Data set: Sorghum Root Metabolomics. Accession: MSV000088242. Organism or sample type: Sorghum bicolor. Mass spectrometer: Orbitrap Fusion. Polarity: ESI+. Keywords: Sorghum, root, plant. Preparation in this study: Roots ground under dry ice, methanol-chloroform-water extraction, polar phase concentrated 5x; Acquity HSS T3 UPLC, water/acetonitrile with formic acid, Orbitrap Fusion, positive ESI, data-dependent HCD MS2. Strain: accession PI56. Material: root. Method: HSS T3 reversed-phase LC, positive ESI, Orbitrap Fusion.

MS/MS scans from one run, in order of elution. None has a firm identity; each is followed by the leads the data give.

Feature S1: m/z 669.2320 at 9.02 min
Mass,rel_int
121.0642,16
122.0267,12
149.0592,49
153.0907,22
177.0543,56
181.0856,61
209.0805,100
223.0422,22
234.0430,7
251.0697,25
Fragments with one fitting formula: 153.0907 C9H13O2+, 121.0642 C8H9O+.

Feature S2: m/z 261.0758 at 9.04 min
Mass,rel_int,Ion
111.1207,4,
135.0438,34,C8H7O2+
138.8934,4,
153.0179,100,C7H5O4+
C14H13O5+; most likely C14H12O5 as [M+H]+. No structure assigned. Likely class: Benzene and substituted derivatives. Confidence 0.73.
Candidates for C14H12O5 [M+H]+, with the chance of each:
(3-methoxyphenyl)-(2,4,6-trihydroxyphenyl)methanone, COc1cccc(C(=O)c2c(O)cc(O)cc2O)c1 0.16
(4-methoxyphenyl)-(2,4,6-trihydroxyphenyl)methanone, COc1ccc(C(=O)c2c(O)cc(O)cc2O)cc1 0.04
other 0.80

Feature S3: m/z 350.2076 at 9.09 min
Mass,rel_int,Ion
86.0960,100,C5H12N+
120.0805,21,C8H10N+
157.1332,75,C8H17N2O+
166.0864,10,C9H12NO2+
171.9677,4,
333.7735,4,
[M+H]+ of C18H27N3O4; probably Ile-Ala-Phe, CCC(C)C(N)C(=O)NC(C)C(=O)NC(Cc1ccccc1)C(=O)O or a near isomer. Likely class: Polypeptides. Confidence 0.71.
Candidates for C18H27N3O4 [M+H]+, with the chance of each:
Ile-Ala-Phe, CCC(C)C(N)C(=O)NC(C)C(=O)NC(Cc1ccccc1)C(=O)O 0.71
Leu-Ala-Phe, CC(C)CC(N)C(=O)NC(C)C(=O)NC(Cc1ccccc1)C(=O)O 0.06
other 0.23

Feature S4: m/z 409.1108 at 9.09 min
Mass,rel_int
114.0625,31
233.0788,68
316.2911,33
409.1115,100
Composition C17H22NaO10+; not identified further. Another ion of the same compound would help confirm this.

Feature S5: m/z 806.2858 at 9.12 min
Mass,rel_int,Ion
176.0465,67,C10H8O3+•
177.0544,34,C10H9O3+
191.0700,30,C11H11O3+
205.0494,80,C11H9O4+
206.0572,100,C11H10O4+•
207.0650,38,C11H11O4+
210.0881,17,C11H14O4+•
223.0598,32,C11H11O5+
367.1025,31,
385.1275,20,C21H21O7+
Best ion formula, uncertain: C38H48NO18+. Confidence 0.81.

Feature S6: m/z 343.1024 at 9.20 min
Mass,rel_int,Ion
81.0331,7,C5H5O+
137.0595,8,C8H9O2+
140.0463,9,
171.0651,9,C8H11O4+
181.0494,100,C9H9O4+
237.0910,10,
250.0625,7,
265.0861,19,
292.0737,11,
293.0817,7,
Best ion formula, uncertain: C15H19O9+. Confidence 0.76.

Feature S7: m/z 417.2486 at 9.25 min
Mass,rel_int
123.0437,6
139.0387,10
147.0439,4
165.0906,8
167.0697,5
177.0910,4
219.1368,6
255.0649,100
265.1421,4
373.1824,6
Best ion formula, uncertain: C21H37O8+. The call may need more than this one scan. Some main peaks are unassigned, so the spectrum may be mixed.

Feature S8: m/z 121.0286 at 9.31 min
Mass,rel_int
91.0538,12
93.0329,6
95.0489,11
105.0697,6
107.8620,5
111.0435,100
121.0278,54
Composition C7H5O2+; not identified further.

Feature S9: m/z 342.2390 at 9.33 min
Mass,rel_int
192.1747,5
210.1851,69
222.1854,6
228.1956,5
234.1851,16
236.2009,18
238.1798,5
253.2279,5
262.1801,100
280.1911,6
Ranked ion formulas (unconfirmed): C17H32N3O4+, score 0.57. The first would be C17H31N3O4 as [M+H]+. If C17H32N3O4+: assigned ions: 262.1801 C16H24NO2+, 238.1798 C14H24NO2+, 236.2009 C15H26NO+, 234.1851 C15H24NO+, 228.1956 C13H26NO2+, 222.1854 C14H24NO+, 210.1851 C13H24NO+, 192.1747 C13H22N+.

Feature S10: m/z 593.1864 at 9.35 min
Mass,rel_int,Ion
107.0485,17,C7H7O+
121.0279,7,C7H5O2+
127.0391,5,C6H7O3+
131.0487,21,C9H7O+
149.0594,7,C9H9O2+
173.0591,22,C11H9O2+
197.0594,7,C13H9O2+
215.0698,21,C13H11O3+
261.0737,5,
269.0807,100,C16H13O4+
[M+H]+ of C28H32O14; a weak lead is COc1ccc(-c2coc3cc(OC4OC(CO)C(O)C(OC5OC(CO)C(O)C(O)C5O)C4O)ccc3c2=O)cc1 or something close to it. Confidence 0.52.
Candidates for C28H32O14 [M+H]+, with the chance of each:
COc1ccc(-c2coc3cc(OC4OC(CO)C(O)C(OC5OC(CO)C(O)C(O)C5O)C4O)ccc3c2=O)cc1 0.07
COc1ccc(-c2coc3cc(OC4OC(COC5OC(CO)C(O)C(O)C5O)C(O)C(O)C4O)ccc3c2=O)cc1 0.05
other 0.88

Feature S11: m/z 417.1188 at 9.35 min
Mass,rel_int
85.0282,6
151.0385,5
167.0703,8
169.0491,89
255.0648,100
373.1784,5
Mass differences fit C6H10O5 to 255.0648. Ranked ion formulas (unconfirmed): C21H21O9+, score 0.55; C22H25O4S2+, score 0.16. The first would be C21H20O9 as [M+H]+. If C21H21O9+: fragments: 255.0648 C15H11O4+, 169.0491 C8H9O4+, 167.0703 C9H11O3+, 151.0385 C8H7O3+, 85.0282 C4H5O2+.

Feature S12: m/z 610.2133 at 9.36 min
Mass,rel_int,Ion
85.0285,8,C4H5O2+
97.0279,11,C5H5O2+
99.0435,7,C5H7O2+
107.0487,100,C7H7O+
109.0280,11,C6H5O2+
127.0386,28,C6H7O3+
153.0546,8,C8H9O3+
269.0810,13,C16H13O4+
279.0862,43,C14H15O6+
297.0972,7,
Best ion formula, uncertain: C28H36NO14+. Confidence 0.70.

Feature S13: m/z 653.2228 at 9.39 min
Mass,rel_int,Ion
137.0595,27,C8H9O2+
151.0388,65,C8H7O3+
161.0596,7,C10H9O2+
175.0751,15,C11H11O2+
181.0495,100,C9H9O4+
251.1066,14,C17H15O2+
279.1019,15,
291.1011,10,C19H15O3+
311.1279,15,
323.1280,5,
Best ion formula, uncertain: C34H37O13+. Confidence 0.90.

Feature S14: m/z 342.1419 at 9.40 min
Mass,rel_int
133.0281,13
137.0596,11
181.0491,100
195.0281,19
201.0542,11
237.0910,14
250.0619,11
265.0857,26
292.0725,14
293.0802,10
Composition C20H21O5+; not identified further. The selected precursor is its M+1 isotope peak. Confidence 0.96.

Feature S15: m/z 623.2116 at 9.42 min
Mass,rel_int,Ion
121.0279,25,C7H5O2+
137.0594,25,C8H9O2+
151.0386,100,C8H7O3+
161.0589,7,C10H9O2+
175.0751,8,C11H11O2+
251.1065,11,C17H15O2+
269.0802,16,C16H13O4+
279.0988,8,
291.1019,11,
303.0983,7,
Best ion formula, uncertain: C33H35O12+. Confidence 0.73.

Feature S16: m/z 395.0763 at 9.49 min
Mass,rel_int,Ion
305.0803,9,C19H13O4+
323.0937,3,
333.0754,22,C20H13O5+
336.0630,5,
351.0859,100,C20H15O6+
377.0656,16,C21H13O7+
395.0760,67,C21H15O8+ (precursor)
Best ion formula, uncertain: C21H15O8+. Confidence 0.50.

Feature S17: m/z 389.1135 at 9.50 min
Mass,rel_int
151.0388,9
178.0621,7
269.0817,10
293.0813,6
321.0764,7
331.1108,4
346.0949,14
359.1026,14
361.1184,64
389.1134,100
Mass differences fit CO to 361.1184, CH2O to 359.1026.

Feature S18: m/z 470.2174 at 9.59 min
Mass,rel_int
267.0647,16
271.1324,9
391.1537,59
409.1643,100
Ranked ion formulas (unconfirmed): C26H32NO7+, score 0.85. The first would be C26H31NO7 as [M+H]+. If C26H32NO7+: main product ions: 409.1643 C24H25O6+, 391.1537 C24H23O5+, 271.1324 C17H19O3+, 267.0647 C16H11O4+.

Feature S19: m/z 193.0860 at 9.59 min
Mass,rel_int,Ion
84.6390,6,
107.0487,20,C7H7O+
135.0436,100,C8H7O2+
148.4926,5,
148.5142,8,
148.5249,8,
148.5360,7,
173.5056,12,
173.5203,6,
Composition C11H13O3+; not identified further. Confidence 1.00.
Candidates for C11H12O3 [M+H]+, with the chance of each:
Piperonyl acetone, CC(=O)CCc1ccc2c(c1)OCO2 0.31
2,2-dimethyl-4H-1,3-benzodioxine-6-carbaldehyde, CC1(C)OCc2cc(C=O)ccc2O1 0.04
other 0.65

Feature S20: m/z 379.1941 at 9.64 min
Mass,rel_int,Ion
135.1169,11,C10H15+
147.1163,14,C11H15+
171.1167,19,C13H15+
173.1316,8,C13H17+
199.1478,20,C15H19+
211.1474,12,C16H19+
213.1627,11,C16H21+
225.1634,14,C17H21+
239.1803,9,
281.2264,100,C21H29+
Best ion formula, uncertain: C21H31O4S+. Confidence 0.70.

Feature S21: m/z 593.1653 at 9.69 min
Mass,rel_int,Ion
255.0650,100,C15H11O4+
269.0806,16,C16H13O4+
Best ion formula, uncertain: C31H29O12+. Confidence 0.66.

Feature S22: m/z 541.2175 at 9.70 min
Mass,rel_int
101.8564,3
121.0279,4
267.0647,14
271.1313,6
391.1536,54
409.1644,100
Ranked ion formulas (unconfirmed): C28H33N2O9+, score 0.13.

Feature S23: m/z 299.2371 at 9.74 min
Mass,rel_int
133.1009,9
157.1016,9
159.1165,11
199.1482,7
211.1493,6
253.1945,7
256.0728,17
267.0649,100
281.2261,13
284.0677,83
Composition C21H31O+; not identified further. A better scan would help confirm this. Some main peaks are unassigned, so the spectrum may be mixed.

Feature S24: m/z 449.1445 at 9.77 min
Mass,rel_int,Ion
153.0176,9,C7H5O4+
177.0541,23,C10H9O3+
183.0287,9,C8H7O5+
191.0336,8,C10H7O4+
195.0284,68,C9H7O5+
219.0284,32,C11H7O5+
245.0443,57,C13H9O5+
263.0551,53,C13H11O6+
287.0548,100,C15H11O6+
303.0864,26,C16H15O6+
C22H25O10+; most likely C22H24O10 as [M+H]+. No structure assigned. Confidence 0.85.

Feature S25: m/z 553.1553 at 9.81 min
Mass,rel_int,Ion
149.0595,27,C9H9O2+
169.0494,100,C8H9O4+
193.0496,7,C10H9O4+
235.0606,3,
Best ion formula, uncertain: C25H29O14+. Confidence 0.73.

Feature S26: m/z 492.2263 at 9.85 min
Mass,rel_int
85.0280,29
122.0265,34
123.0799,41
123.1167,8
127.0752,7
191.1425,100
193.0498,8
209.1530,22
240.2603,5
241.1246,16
Ranked ion formulas (unconfirmed): C22H38NO9S+, score 0.52. If C22H38NO9S+: main product ions: 241.1246 C13H21O2S+, 209.1530 C13H21O2+, 193.0498 C10H9O4+, 191.1425 C13H19O+, 127.0752 C7H11O2+, 123.1167 C9H15+, 123.0799 C8H11O+, 85.0280 C4H5O2+.

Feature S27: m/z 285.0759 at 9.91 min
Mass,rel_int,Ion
121.0275,2,C7H5O2+
161.9698,1,
195.9106,1,
221.0587,2,C15H9O2+
225.0910,3,
242.0572,11,C14H10O4+•
253.0859,2,
267.0663,2,
270.0524,14,C15H10O5+•
285.0756,100,C16H13O5+ (precursor)
[M+H]+ of C16H12O5; a weak lead is Acacetin, COc1ccc(-c2cc(=O)c3c(O)cc(O)cc3o2)cc1 or something close to it. Confidence 0.51.
Candidates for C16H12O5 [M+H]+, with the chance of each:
Acacetin, COc1ccc(-c2cc(=O)c3c(O)cc(O)cc3o2)cc1 0.20
Genkwanin, COc1cc(O)c2c(=O)cc(-c3ccc(O)cc3)oc2c1 0.08
other 0.72

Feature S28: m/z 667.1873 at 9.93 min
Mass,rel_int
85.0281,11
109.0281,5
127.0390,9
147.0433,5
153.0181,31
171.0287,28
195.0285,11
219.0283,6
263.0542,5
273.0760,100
Composition C30H35O17+; not identified further.

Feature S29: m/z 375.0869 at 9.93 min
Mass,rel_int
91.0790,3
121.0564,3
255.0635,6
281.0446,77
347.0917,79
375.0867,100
Mass differences fit CO to 347.0917.

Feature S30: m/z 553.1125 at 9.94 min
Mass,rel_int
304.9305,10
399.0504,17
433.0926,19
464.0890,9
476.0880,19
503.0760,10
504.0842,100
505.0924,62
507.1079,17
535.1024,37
C31H21O10+; most likely C31H20O10 as [M+H]+. No structure assigned.

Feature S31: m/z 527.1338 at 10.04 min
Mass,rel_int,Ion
121.0276,4,C7H5O2+
255.0650,100,C15H11O4+
269.0803,5,C16H13O4+
271.0601,16,C15H11O5+
281.0808,82,C17H13O4+
383.0913,17,C24H15O5+
384.0991,39,C24H16O5+•
389.1015,4,C23H17O6+
401.1029,5,
509.1228,10,C30H21O8+
C30H23O9+; most likely C30H22O9 as [M+H]+. No structure assigned. Confidence 0.73.

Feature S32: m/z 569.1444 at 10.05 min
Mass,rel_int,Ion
121.0280,46,C7H5O2+
285.0753,18,C16H13O5+
296.0679,20,C17H12O5+•
313.0708,100,C17H13O6+
314.0785,35,C17H14O6+•
405.0967,25,C23H17O7+
425.3419,27,
433.0925,23,
449.1227,34,C25H21O8+
569.1456,68,C32H25O10+ (precursor)
C32H25O10+; most likely C32H24O10 as [M+H]+. No structure assigned. Confidence 0.71.

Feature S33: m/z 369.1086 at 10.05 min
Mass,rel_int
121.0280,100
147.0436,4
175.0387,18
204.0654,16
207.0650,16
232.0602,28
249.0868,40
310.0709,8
Ranked ion formulas (unconfirmed): C19H17N2O6+, score 0.76. The first would be C19H16N2O6 as [M+H]+. If C19H17N2O6+: assigned ions: 310.0709 C17H12NO5+, 249.0868 C12H13N2O4+, 232.0602 C12H10NO4+, 207.0650 C11H11O4+, 204.0654 C11H10NO3+, 175.0387 C10H7O3+, 147.0436 C9H7O2+, 121.0280 C7H5O2+.

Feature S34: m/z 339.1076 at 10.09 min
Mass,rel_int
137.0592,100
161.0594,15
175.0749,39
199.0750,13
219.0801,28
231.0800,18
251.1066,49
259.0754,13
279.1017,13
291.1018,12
Fragments with one fitting formula: 137.0592 C8H9O2+.
